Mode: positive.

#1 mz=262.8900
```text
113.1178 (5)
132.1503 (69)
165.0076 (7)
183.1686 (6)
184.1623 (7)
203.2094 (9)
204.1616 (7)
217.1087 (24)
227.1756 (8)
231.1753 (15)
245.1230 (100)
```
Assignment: Reads as inorganic or metal-containing ion. A better scan would help confirm this. Confidence 0.78. Observed at 2.3 min.

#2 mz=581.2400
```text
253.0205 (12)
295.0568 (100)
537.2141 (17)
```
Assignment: Best ion formula, uncertain: C33H33N4O6+. A better scan would help confirm this. Observed at 2.4 min.

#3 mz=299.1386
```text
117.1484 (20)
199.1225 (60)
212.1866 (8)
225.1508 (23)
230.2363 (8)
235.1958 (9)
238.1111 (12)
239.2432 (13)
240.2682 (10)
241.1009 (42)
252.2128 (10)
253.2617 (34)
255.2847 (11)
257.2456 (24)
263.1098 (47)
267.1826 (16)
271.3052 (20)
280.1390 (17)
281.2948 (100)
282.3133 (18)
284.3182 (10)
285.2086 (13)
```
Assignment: Best ion formula, uncertain: C17H19N2O3+. A better scan would help confirm this. Some main peaks are unassigned, so the spectrum may be mixed. Observed at 2.5 min.

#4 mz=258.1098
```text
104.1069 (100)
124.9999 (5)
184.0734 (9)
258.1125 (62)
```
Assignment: Candidate ion formulas, none certain: C8H21NO6P+ (84% of fragment height); C10H21KNO4+ (91% of fragment height). Small ions: 104.1069 C5H14NO+. Possible markers: 104.1069 (choline). Observed at 2.5 min.

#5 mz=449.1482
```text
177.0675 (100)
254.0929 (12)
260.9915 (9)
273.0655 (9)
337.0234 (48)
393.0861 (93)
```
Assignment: Neutral losses: C4H8 to 393.0861. Observed at 2.5 min.

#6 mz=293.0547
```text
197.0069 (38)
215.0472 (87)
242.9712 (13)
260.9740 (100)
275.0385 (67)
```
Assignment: Reads as inorganic or metal-containing ion. A better scan would help confirm this. Confidence 0.78. Observed at 2.5 min.

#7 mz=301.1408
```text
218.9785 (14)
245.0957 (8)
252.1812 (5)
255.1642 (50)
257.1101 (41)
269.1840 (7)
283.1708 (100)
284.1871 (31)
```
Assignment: Best ion formula, uncertain: C16H22NaO4+. A better scan would help confirm this. Some main peaks are unassigned, so the spectrum may be mixed. Observed at 2.6 min.

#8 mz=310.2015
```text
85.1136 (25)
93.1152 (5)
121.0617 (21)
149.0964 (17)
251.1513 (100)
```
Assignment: Best ion formula, uncertain: C17H28NO4+. Likely class: Fatty Acyls. A better scan would help confirm this. Confidence 0.73. Observed at 2.8 min.
Annotated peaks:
251.1513 C14H21NO3+•
149.0964 C10H13O+

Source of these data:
Organism: Homo sapiens
Mass spectrometer: LTQ Velos ETD
Sample: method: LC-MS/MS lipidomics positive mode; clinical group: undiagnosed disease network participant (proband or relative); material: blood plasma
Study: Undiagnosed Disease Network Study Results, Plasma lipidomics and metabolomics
